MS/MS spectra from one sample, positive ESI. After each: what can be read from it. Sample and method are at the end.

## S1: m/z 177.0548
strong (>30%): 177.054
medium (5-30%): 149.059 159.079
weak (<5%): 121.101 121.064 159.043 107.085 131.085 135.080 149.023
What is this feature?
Precursor loses H2O to 159.043, CO to 149.059, C2H4 to 149.023. Small ions: 149.023 C8H5O3+, 121.064 C8H9O+. No confident formula. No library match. Eluted at 0.5 min.

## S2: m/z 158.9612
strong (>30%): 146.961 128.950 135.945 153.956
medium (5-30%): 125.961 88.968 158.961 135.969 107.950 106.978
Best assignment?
Reads as inorganic or metal-containing ion. (p = 0.80). Eluted at 1.5 min.

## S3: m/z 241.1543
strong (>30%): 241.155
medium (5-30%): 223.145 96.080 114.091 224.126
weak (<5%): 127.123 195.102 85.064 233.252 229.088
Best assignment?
Ion formula C12H21N2O3+; adduct and structure open. A better scan would help confirm this. (p = 0.98). Eluted at 0.7 min.
Peak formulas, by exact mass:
m/z 241.155 C12H21N2O3+ (precursor)
m/z 224.126 C12H18NO3+ (NH3 lost)
m/z 195.102 C11H15O3+ (CH6N2 lost)
m/z 127.123 C7H15N2+
m/z 114.091 C6H12NO+
m/z 96.080 C6H10N+
m/z 85.064 C5H9O+

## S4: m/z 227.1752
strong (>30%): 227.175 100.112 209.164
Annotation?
Likely formula C12H22N2O2 ([M+H]+, ion C12H23N2O2+). (p = 0.84). Eluted at 2.9 min.
Ranked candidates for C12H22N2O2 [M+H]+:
1,8-diazacyclotetradecane-2,7-dione, O=C1CCCCC(=O)NCCCCCCN1: 0.38
other: 0.62
Peak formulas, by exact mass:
m/z 227.175 C12H23N2O2+ (precursor)
m/z 209.164 C12H21N2O+ (H2O lost)
m/z 100.112 C6H14N+

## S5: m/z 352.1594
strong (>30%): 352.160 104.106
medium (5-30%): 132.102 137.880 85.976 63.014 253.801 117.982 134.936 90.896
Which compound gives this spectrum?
Small ions: 132.102 C6H14NO2+, 104.106 C5H14NO+. Ranked ion formulas (unconfirmed): C14H26NO9+ (30% of fragment height). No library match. Eluted at 0.9 min.

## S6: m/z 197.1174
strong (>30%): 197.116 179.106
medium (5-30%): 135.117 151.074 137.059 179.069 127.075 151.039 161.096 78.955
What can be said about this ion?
[M+H]+ of C11H16O3; best candidate, uncertain: Loliolide, CC1(C)CC(O)CC2(C)OC(=O)C=C12. (p = 0.58). Eluted at 0.4 min.
Ranked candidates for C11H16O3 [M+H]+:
Loliolide, CC1(C)CC(O)CC2(C)OC(=O)C=C12: 0.58
other: 0.42
Peak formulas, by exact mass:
m/z 197.116 C11H17O3+ (precursor)
m/z 179.106 C11H15O2+ (H2O lost)
m/z 161.096 C11H13O+ (2 H2O lost)
m/z 151.074 C9H11O2+ (C2H6O lost)
m/z 137.059 C8H9O2+ (C3H8O lost)
m/z 135.117 C10H15+ (CH2O3 lost)
m/z 127.075 C7H11O2+ (C4H6O lost)

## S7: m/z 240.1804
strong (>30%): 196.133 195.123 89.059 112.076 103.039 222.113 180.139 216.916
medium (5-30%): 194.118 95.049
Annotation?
Ion formula C10H26NO5+; adduct and structure open. A better scan would help confirm this. Eluted at 1.7 min.

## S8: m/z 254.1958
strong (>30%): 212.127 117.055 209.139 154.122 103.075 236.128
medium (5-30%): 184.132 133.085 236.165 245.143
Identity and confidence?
Ion formula probably C11H28NO5+. Class: Organooxygen compounds. A better scan would help confirm this. (p = 0.81). Eluted at 2.5 min.
Peak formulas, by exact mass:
m/z 209.139 C9H21O5+ (C2H7N lost)
m/z 184.132 C10H18NO2+ (CH10O3 lost)
m/z 154.122 C9H16NO+
m/z 133.085 C6H13O3+
m/z 117.055 C5H9O3+
m/z 103.075 C5H11O2+

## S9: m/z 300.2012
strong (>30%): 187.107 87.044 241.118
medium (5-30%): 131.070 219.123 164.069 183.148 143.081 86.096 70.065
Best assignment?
Ion formula probably C12H30NO7+. A better scan would help confirm this. Eluted at 2.0 min.

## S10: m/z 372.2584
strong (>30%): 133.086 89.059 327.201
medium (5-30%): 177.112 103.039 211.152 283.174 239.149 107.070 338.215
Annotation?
Likely formula C16H34O8 ([M+NH4]+, ion C16H38NO8+). Class: Organooxygen compounds. (p = 0.84). Eluted at 3.0 min.
Ranked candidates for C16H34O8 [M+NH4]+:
CCOCCOCCOCCOCCOCCOCCOCCO: 0.30
CCC(O)COCCOCCOCCOCCOCCOCCO: 0.05
other: 0.65
Peak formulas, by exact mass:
m/z 338.215 C15H32NO7+ (CH6O lost)
m/z 327.201 C14H31O8+ (C2H7N lost)
m/z 283.174 C12H27O7+ (C4H11NO lost)
m/z 239.149 C10H23O6+
m/z 177.112 C8H17O4+
m/z 133.086 C6H13O3+
m/z 107.070 C4H11O3+
m/z 103.039 C4H7O3+
m/z 89.059 C4H9O2+

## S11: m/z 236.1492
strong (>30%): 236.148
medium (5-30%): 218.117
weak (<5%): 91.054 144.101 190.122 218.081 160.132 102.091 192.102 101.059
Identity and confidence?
Small ions: 160.132 C8H18NO2+, 144.101 C7H14NO2+, 102.091 C5H12NO+, 101.059 C5H9O2+. No confident formula. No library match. Eluted at 0.6 min.

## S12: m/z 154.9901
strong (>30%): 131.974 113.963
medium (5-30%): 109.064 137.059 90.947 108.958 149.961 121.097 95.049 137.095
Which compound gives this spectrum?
Reads as inorganic or metal-containing ion. (p = 0.80). Eluted at 1.1 min.

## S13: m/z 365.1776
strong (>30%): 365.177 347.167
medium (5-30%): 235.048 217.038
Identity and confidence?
Precursor loses H2O to 347.167. Ranked ion formulas (unconfirmed): C20H29O4S+ (36% of fragment height). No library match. Eluted at 2.8 min.

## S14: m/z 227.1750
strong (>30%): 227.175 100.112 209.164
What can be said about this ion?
Likely formula C12H22N2O2 ([M+H]+, ion C12H23N2O2+). (p = 0.82). Eluted at 1.7 min.
Ranked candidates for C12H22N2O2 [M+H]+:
1,8-diazacyclotetradecane-2,7-dione, O=C1CCCCC(=O)NCCCCCCN1: 0.37
other: 0.63
Peak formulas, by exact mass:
m/z 227.175 C12H23N2O2+ (precursor)
m/z 209.164 C12H21N2O+ (H2O lost)
m/z 100.112 C6H14N+

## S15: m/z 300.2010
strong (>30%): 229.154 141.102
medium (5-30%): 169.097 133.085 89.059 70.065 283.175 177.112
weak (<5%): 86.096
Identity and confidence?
Ion formula probably C12H30NO7+. A better scan would help confirm this. Eluted at 2.5 min.

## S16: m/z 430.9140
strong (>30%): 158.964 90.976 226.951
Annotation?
Likely salt cluster ion: C6H6O12Na7+. (p = 0.84). Eluted at 0.6 min.

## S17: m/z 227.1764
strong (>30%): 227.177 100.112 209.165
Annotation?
Precursor loses H2O to 209.165. Small ions: 100.112 C6H14N+. No confident formula. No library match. Eluted at 0.9 min.

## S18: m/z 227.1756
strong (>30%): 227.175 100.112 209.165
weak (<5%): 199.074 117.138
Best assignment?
Likely formula C12H22N2O2 ([M+H]+, ion C12H23N2O2+). (p = 0.82). Eluted at 0.3 min.
Ranked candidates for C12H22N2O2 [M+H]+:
1,8-diazacyclotetradecane-2,7-dione, O=C1CCCCC(=O)NCCCCCCN1: 0.37
other: 0.63
Peak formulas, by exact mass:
m/z 227.175 C12H23N2O2+ (precursor)
m/z 209.165 C12H21N2O+ (H2O lost)
m/z 117.138 C6H17N2+
m/z 100.112 C6H14N+

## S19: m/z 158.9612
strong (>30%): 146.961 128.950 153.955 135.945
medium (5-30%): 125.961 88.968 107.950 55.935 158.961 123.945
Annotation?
Reads as inorganic or metal-containing ion. (p = 0.80). Eluted at 1.1 min.

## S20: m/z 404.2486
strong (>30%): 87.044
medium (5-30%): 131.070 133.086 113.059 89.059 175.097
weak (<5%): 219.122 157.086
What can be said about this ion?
Ion formula probably C16H38NO10+. This ion alone may not settle the call. (p = 0.71). Eluted at 3.0 min.
Peak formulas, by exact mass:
m/z 219.122 C10H19O5+
m/z 157.086 C8H13O3+
m/z 133.086 C6H13O3+
m/z 131.070 C6H11O3+
m/z 113.059 C6H9O2+
m/z 89.059 C4H9O2+
m/z 87.044 C4H7O2+

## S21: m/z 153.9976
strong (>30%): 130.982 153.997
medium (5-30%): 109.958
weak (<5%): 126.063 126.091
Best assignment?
Reads as inorganic or metal-containing ion. (p = 0.80). Eluted at 0.8 min.

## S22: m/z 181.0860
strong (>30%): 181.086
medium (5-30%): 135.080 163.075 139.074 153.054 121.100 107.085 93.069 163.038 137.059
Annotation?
Likely formula C10H12O3 ([M+H]+, ion C10H13O3+). (p = 0.83). Eluted at 0.2 min.
Ranked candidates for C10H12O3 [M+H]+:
COc1ccc(CCC(=O)O)cc1: 0.11
other: 0.89
Peak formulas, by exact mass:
m/z 181.086 C10H13O3+ (precursor)
m/z 163.075 C10H11O2+ (H2O lost)
m/z 153.054 C8H9O3+ (C2H4 lost)
m/z 139.074 C8H11O2+ (C2H2O lost)
m/z 137.059 C8H9O2+ (C2H4O lost)
m/z 135.080 C9H11O+ (CH2O2 lost)
m/z 107.085 C8H11+ (C2H2O3 lost)
m/z 93.069 C7H9+ (C3H4O3 lost)

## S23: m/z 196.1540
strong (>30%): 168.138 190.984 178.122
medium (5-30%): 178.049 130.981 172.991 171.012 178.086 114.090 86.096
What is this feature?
Ion formula probably C8H22NO4+. This ion alone may not settle the call. Eluted at 1.0 min.

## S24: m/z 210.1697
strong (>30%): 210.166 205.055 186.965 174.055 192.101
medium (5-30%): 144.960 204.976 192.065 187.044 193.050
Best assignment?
Ion formula probably C9H24NO4+. This ion alone may not settle the call. Eluted at 1.8 min.

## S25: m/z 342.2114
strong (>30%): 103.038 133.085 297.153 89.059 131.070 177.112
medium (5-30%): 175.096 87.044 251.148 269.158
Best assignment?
Tentatively CCOC(=O)COCCOCCOCCOCCOCCO or a related isomer (C14H28O8, [M+NH4]+). (p = 0.51). Eluted at 2.7 min.
Ranked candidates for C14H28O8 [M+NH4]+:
CCOC(=O)COCCOCCOCCOCCOCCO: 0.42
other: 0.58
Peak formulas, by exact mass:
m/z 297.153 C12H25O8+ (C2H7N lost)
m/z 269.158 C11H25O7+ (C3H7NO lost)
m/z 251.148 C11H23O6+ (C3H9NO2 lost)
m/z 177.112 C8H17O4+
m/z 175.096 C8H15O4+
m/z 133.085 C6H13O3+
m/z 131.070 C6H11O3+
m/z 103.038 C4H7O3+
m/z 89.059 C4H9O2+
m/z 87.044 C4H7O2+

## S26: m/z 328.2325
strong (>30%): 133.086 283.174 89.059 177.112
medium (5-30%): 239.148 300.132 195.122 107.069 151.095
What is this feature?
Likely formula C14H30O7 ([M+NH4]+, ion C14H34NO7+). Class: Organooxygen compounds. (p = 0.89). Eluted at 2.4 min.
Ranked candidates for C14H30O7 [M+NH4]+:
CCOCCOCCOCCOCCOCCOCCO: 0.61
other: 0.39
Peak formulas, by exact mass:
m/z 283.174 C12H27O7+ (C2H7N lost)
m/z 239.148 C10H23O6+ (C4H11NO lost)
m/z 195.122 C8H19O5+
m/z 177.112 C8H17O4+
m/z 133.086 C6H13O3+
m/z 107.069 C4H11O3+
m/z 89.059 C4H9O2+

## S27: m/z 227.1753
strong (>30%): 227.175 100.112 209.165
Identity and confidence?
Likely formula C12H22N2O2 ([M+H]+, ion C12H23N2O2+). (p = 0.82). Eluted at 1.4 min.
Ranked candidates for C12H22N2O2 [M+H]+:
1,8-diazacyclotetradecane-2,7-dione, O=C1CCCCC(=O)NCCCCCCN1: 0.37
other: 0.63
Peak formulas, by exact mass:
m/z 227.175 C12H23N2O2+ (precursor)
m/z 209.165 C12H21N2O+ (H2O lost)
m/z 100.112 C6H14N+

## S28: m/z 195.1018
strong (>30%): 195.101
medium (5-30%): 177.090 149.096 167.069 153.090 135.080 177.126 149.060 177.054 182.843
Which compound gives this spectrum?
Likely formula C11H14O3 ([M+H]+, ion C11H15O3+). (p = 0.76). Eluted at 0.3 min.
Peak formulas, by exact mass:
m/z 195.101 C11H15O3+ (precursor)
m/z 177.090 C11H13O2+ (H2O lost)
m/z 167.069 C9H11O3+ (C2H4 lost)
m/z 153.090 C9H13O2+ (C2H2O lost)
m/z 149.096 C10H13O+ (CH2O2 lost)
m/z 149.060 C9H9O2+ (C2H6O lost)
m/z 135.080 C9H11O+ (C2H4O2 lost)

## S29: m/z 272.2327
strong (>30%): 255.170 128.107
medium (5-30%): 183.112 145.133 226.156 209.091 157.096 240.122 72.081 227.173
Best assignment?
Small ions: 145.133 C7H17N2O+, 128.107 C7H14NO+, 72.081 C4H10N+. No confident formula. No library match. Eluted at 2.6 min.

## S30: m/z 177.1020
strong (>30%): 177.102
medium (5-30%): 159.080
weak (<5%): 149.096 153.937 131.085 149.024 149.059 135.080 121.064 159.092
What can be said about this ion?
Ion formula probably C10H13N2O+. Eluted at 0.9 min.

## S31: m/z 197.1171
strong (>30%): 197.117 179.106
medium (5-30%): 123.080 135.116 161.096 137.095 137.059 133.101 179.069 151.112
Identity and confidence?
Likely Loliolide, CC1(C)CC(O)CC2(C)OC(=O)C=C12 or a close isomer (C11H16O3, [M+H]+). Class: Benzofurans. (p = 0.82). Eluted at 0.8 min.
Ranked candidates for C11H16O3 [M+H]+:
Loliolide, CC1(C)CC(O)CC2(C)OC(=O)C=C12: 0.42
other: 0.58
Peak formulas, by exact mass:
m/z 197.117 C11H17O3+ (precursor)
m/z 179.106 C11H15O2+ (H2O lost)
m/z 161.096 C11H13O+ (2 H2O lost)
m/z 151.112 C10H15O+ (CH2O2 lost)
m/z 137.095 C9H13O+ (C2H4O2 lost)
m/z 137.059 C8H9O2+ (C3H8O lost)
m/z 135.116 C10H15+ (CH2O3 lost)
m/z 133.101 C10H13+ (CH2O2 + H2O lost)
m/z 123.080 C8H11O+ (C3H6O2 lost)

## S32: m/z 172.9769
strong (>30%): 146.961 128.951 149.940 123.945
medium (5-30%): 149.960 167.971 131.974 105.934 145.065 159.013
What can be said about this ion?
Reads as inorganic or metal-containing ion. (p = 0.80). Eluted at 0.8 min.

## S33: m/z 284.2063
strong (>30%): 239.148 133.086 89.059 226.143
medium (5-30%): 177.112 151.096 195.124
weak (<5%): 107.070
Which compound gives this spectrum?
[M+NH4]+ of C12H26O6; best candidate, uncertain: 3,6,9,12,15-Pentaoxaheptadecan-1-ol, CCOCCOCCOCCOCCOCCO. Class: Organooxygen compounds. (p = 0.53). Eluted at 1.8 min.
Ranked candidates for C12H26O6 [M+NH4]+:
3,6,9,12,15-Pentaoxaheptadecan-1-ol, CCOCCOCCOCCOCCOCCO: 0.53
other: 0.47
Peak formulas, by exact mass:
m/z 239.148 C10H23O6+ (C2H7N lost)
m/z 151.096 C6H15O4+
m/z 133.086 C6H13O3+
m/z 107.070 C4H11O3+
m/z 89.059 C4H9O2+

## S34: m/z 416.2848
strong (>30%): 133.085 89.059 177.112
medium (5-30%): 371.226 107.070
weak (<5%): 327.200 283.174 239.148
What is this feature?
Likely formula C18H38O9 ([M+NH4]+, ion C18H42NO9+). Class: Organooxygen compounds. (p = 0.84). Eluted at 3.1 min.
Ranked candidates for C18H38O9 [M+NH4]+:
3,6,9,12,15,18,21,24-octaoxahexacosan-1-ol, CCOCCOCCOCCOCCOCCOCCOCCOCCO: 0.41
other: 0.59
Peak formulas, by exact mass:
m/z 371.226 C16H35O9+ (C2H7N lost)
m/z 327.200 C14H31O8+ (C4H11NO lost)
m/z 283.174 C12H27O7+
m/z 239.148 C10H23O6+
m/z 177.112 C8H17O4+
m/z 133.085 C6H13O3+
m/z 107.070 C4H11O3+
m/z 89.059 C4H9O2+

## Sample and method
Source given for the study: environmental samples
Instrument: LTQ Orbitrap Elite
Site: Imperial Beach
Latitude and longitude as deposited: 32.58 N, 117.13 W
Setting: coastal air
Method: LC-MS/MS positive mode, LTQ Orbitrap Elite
Material: aerosol
Dataset: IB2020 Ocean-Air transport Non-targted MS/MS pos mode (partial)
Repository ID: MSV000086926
